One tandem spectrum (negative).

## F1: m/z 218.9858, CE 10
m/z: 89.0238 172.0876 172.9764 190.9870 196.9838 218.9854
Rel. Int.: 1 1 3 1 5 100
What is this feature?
Likely inorganic or metal-containing ion.

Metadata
Study organism: Homo sapiens
Dataset: Recurrent unidentified spectra of human plasma (consensus spectra)
